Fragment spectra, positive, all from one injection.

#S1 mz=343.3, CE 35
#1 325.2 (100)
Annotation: Ion formula probably C20H39O2S+. The call may need more than this one scan. Retention time: 69.6 min.

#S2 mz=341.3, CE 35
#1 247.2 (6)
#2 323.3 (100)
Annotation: Ion formula probably C23H33O2+. The call may need more than this one scan. Retention time: 69.7 min.

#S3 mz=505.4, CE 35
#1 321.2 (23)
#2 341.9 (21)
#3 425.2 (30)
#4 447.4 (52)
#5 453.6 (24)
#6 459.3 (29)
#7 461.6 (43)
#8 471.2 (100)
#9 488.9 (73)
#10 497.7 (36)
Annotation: Ion formula probably C30H49O6+. The call may need more than this one scan. Retention time: 69.7 min.

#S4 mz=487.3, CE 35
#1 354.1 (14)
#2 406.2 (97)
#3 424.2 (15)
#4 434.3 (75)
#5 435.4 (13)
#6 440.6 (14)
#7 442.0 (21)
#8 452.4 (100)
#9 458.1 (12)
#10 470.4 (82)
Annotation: Ion formula probably C30H47O5+. The call may need more than this one scan. Retention time: 69.7 min.

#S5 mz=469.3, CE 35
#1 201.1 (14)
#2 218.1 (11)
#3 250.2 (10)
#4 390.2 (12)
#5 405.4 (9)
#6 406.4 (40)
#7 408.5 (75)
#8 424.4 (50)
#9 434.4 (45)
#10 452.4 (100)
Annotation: Ion formula probably C30H45O4+. The call may need more than this one scan. Retention time: 69.7 min.

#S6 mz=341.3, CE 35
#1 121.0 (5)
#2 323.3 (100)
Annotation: Ion formula probably C23H33O2+. The call may need more than this one scan. Retention time: 69.8 min.

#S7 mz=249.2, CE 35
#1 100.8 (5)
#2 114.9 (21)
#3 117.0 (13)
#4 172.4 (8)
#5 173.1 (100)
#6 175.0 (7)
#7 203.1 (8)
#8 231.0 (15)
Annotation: Ion formula probably C13H29O4+. The call may need more than this one scan. Retention time: 69.9 min.

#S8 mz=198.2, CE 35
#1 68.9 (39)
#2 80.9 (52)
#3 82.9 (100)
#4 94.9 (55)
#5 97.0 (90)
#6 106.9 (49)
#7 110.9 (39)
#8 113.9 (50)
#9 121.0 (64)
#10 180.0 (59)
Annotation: Ion formula probably C12H24NO+. The call may need more than this one scan. Retention time: 69.9 min.

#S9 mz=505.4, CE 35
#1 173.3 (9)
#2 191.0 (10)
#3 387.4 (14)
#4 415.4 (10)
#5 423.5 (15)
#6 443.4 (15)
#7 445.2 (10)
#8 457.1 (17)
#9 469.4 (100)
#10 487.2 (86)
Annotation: Ion formula probably C30H49O6+. The call may need more than this one scan. Retention time: 69.9 min.

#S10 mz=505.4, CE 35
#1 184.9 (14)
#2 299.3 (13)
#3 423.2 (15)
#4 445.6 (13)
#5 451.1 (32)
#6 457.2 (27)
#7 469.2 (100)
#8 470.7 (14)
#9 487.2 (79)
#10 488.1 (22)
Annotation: Ion formula probably C30H49O6+. The call may need more than this one scan. Retention time: 70.0 min.

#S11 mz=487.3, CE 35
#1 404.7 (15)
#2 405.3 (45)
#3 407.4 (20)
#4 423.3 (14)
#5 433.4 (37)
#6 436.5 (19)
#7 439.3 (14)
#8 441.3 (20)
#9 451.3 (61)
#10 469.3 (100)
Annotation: Ion formula probably C30H47O5+. The call may need more than this one scan. Retention time: 70.0 min.

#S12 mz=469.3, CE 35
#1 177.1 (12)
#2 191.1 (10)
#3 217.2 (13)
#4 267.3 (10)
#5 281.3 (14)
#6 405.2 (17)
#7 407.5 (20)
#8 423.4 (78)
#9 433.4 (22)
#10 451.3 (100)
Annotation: Ion formula probably C30H45O4+. The call may need more than this one scan. Retention time: 70.0 min.

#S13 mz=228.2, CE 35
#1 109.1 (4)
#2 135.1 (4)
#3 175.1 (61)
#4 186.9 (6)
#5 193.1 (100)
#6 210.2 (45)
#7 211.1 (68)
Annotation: Ion formula probably C13H26NO2+. The call may need more than this one scan. Retention time: 70.1 min.

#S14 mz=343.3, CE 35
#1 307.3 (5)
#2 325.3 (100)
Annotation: Ion formula probably C20H39O2S+. The call may need more than this one scan. Retention time: 70.1 min.

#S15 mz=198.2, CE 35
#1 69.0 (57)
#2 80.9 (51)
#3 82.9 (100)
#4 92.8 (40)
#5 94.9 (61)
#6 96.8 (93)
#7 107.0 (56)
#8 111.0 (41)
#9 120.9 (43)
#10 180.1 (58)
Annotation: Ion formula probably C12H24NO+. The call may need more than this one scan. Retention time: 70.1 min.

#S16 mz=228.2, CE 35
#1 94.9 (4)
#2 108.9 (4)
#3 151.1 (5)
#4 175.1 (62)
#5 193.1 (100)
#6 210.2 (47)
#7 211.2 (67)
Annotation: Ion formula probably C13H26NO2+. The call may need more than this one scan. Retention time: 70.1 min.

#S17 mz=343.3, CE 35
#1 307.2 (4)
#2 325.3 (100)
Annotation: Ion formula probably C20H39O2S+. The call may need more than this one scan. Retention time: 70.1 min.

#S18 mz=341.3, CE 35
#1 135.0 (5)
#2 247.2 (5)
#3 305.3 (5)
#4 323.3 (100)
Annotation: Ion formula probably C23H33O2+. The call may need more than this one scan. Retention time: 70.1 min.

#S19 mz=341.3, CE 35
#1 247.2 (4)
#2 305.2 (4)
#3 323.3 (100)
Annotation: Ion formula probably C23H33O2+. The call may need more than this one scan. Retention time: 70.2 min.

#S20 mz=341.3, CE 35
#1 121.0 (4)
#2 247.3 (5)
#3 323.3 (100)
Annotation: Ion formula probably C23H33O2+. The call may need more than this one scan. Retention time: 70.2 min.

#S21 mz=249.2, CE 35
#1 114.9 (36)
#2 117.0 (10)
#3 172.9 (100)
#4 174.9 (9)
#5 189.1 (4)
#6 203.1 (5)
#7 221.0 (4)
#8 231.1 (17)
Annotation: Ion formula probably C13H29O4+. The call may need more than this one scan. Retention time: 70.3 min.

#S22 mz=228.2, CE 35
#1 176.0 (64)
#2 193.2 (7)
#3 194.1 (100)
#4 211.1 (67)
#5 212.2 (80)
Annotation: Ion formula probably C13H26NO2+. The call may need more than this one scan. Retention time: 70.3 min.

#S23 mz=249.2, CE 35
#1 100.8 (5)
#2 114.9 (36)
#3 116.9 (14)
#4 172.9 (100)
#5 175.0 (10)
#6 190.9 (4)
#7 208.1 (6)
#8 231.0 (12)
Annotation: Ion formula probably C13H29O4+. The call may need more than this one scan. Retention time: 70.4 min.

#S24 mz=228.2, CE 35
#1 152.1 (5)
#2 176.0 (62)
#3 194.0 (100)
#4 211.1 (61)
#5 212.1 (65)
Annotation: Ion formula probably C13H26NO2+. The call may need more than this one scan. Retention time: 70.4 min.

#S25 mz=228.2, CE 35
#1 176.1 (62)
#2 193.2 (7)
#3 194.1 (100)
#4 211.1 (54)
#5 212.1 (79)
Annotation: Ion formula probably C13H26NO2+. The call may need more than this one scan. Retention time: 70.4 min.

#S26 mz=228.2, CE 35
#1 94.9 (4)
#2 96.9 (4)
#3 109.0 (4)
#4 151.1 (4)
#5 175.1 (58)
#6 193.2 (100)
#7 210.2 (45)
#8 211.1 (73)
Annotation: Ion formula probably C13H26NO2+. The call may need more than this one scan. Retention time: 70.6 min.

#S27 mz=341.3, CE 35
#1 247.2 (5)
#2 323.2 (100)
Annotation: Ion formula probably C23H33O2+. The call may need more than this one scan. Retention time: 70.6 min.

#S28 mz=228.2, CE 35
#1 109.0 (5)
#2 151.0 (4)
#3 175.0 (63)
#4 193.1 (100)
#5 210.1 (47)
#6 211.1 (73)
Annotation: Ion formula probably C13H26NO2+. The call may need more than this one scan. Retention time: 70.7 min.

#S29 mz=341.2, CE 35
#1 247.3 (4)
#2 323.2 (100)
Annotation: Ion formula probably C23H33O2+. The call may need more than this one scan. (p = 0.81). Retention time: 70.7 min.

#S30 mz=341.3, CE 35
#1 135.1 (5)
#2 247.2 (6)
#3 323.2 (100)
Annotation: Ion formula probably C23H33O2+. The call may need more than this one scan. Retention time: 70.8 min.

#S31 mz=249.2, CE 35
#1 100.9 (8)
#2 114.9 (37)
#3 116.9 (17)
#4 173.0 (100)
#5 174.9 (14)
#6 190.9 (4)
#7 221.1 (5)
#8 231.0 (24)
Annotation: Ion formula probably C13H29O4+. The call may need more than this one scan. Retention time: 70.8 min.

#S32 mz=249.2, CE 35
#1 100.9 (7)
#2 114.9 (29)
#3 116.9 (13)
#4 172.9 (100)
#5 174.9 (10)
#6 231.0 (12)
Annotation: Ion formula probably C13H29O4+. The call may need more than this one scan. Retention time: 70.8 min.

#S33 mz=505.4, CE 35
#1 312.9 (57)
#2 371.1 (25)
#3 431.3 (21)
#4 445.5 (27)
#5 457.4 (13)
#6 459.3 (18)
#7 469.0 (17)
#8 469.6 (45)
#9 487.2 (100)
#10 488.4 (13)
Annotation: Ion formula probably C30H49O6+. The call may need more than this one scan. Retention time: 70.9 min.

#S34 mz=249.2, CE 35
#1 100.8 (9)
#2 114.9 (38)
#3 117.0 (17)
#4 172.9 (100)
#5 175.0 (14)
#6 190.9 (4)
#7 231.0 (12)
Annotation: Ion formula probably C13H29O4+. The call may need more than this one scan. Retention time: 70.9 min.

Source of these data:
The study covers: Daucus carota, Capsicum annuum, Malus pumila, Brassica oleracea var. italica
MS platform: LTQ-FT (Thermo Fisher Scientific)
This injection: tissue: fruit; organism: Fragaria x ananassa; isolate: KDRI2022_SE62_KP015
Project: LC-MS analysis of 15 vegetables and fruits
